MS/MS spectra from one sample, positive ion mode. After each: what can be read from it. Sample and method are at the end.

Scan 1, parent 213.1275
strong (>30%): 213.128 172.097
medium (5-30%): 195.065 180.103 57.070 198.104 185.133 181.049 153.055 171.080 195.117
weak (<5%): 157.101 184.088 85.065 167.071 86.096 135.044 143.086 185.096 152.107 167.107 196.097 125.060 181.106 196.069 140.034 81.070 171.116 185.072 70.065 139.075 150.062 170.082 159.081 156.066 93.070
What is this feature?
Tentative composition C15H17O+. RT = 3.2 min

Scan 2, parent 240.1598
strong (>30%): 198.113 [C10H16NO3+ loss of C3H6] 240.160 [C13H22NO3+ (precursor)] 199.116
medium (5-30%): 105.070 [C8H9+] 153.091 [C9H13O2+ loss of C4H9NO] 181.086 [C10H13O3+ loss of C3H9N] 60.045 [C2H6NO+] 145.101 [C11H13+ loss of C2H9NO3] 125.023 [C6H5O3+]
weak (<5%): 180.138 [C11H18NO+ loss of C2H4O2] 142.050 [C6H8NO3+ loss of C7H14] 139.039 [C7H7O3+] 125.060 [C7H9O2+] 93.070 180.102 139.075 95.086 222.149 111.081 198.150 121.101 57.070 135.081 154.095 79.054 89.060 115.039 119.086 69.070 200.118 182.089 81.070 163.075 122.097 86.097 133.101
What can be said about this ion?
C13H22NO3+; most likely C13H21NO3 as [M+H]+. No structure assigned. Confidence 0.71. RT = 2.3 min

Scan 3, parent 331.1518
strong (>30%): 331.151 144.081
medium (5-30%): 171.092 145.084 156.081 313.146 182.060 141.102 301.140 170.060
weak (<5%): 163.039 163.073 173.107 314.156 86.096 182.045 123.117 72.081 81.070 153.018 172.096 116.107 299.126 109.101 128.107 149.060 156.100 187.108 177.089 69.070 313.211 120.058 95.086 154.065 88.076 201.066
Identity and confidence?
Tentative composition C17H24NaO5+. A better scan would help confirm this. RT = 3.4 min

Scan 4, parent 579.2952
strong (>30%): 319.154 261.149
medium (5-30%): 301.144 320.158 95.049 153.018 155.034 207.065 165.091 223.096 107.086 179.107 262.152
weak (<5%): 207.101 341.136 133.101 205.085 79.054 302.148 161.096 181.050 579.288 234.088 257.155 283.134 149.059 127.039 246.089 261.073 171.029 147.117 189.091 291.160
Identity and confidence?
Small ions: 165.091 C10H13O2+, 155.034 C7H7O4+, 107.086 C8H11+, 95.049 C6H7O+. RT = 3.7 min

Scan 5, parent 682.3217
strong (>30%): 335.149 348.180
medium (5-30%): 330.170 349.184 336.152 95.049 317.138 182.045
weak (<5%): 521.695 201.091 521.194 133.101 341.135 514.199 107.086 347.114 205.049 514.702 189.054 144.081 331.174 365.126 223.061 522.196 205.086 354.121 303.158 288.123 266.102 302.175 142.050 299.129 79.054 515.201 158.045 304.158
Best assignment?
Small ions: 95.049 C6H7O+. Tentative formulas, best first: C37H48NO11+ (85% of fragment height). RT = 3.7 min

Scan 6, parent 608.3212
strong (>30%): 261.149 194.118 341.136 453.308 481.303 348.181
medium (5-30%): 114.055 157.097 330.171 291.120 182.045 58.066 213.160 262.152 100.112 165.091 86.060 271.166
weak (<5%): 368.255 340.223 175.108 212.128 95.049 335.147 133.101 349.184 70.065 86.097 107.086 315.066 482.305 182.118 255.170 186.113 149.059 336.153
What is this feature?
Small ions: 157.097 C7H13N2O2+, 114.055 C5H8NO2+, 100.112 C6H14N+, 86.060 C4H8NO+, 58.066 C3H8N+. RT = 3.7 min

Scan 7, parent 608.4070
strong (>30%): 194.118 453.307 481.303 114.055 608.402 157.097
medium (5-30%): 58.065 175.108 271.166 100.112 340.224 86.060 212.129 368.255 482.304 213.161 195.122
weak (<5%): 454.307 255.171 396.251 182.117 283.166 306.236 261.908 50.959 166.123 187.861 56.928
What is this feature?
Small ions: 157.097 C7H13N2O2+, 114.055 C5H8NO2+, 100.112 C6H14N+, 86.060 C4H8NO+, 58.065 C3H8N+. RT = 2.4 min

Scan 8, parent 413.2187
strong (>30%): 243.150 [C15H19N2O+] 134.097 [C9H12N+] 82.065 [C5H8N+]
medium (5-30%): 271.145 [C16H19N2O2+] 373.126 413.218 [C22H29N4O4+ (precursor)] 273.124 [C15H17N2O3+] 328.166 [C18H22N3O3+ loss of C4H7NO] 244.153 58.065 [C3H8N+] 120.081 [C8H10N+] 214.108 [C10H16NO4+] 395.147 135.100 371.166
weak (<5%): 270.132 86.096 [C5H12N+] 159.117 [C12H15+] 182.118 [C10H16NO2+] 143.081 [C6H11N2O2+] 95.049 243.172 310.155 72.081 190.087 162.091 219.151 253.119 327.157 322.176 142.066 107.086 109.065 145.101 81.070 97.065
What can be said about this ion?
Tentative composition C22H29N4O4+. Confidence 0.60. RT = 3.7 min

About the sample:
Species: Alternaria
Instrument: Q Exactive
Sample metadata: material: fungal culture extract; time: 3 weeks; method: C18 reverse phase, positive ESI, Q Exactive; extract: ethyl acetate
Dataset: Chemical and Genetic Fungal Diversity
Keywords: LCMS, ALTERNARIA
Accession: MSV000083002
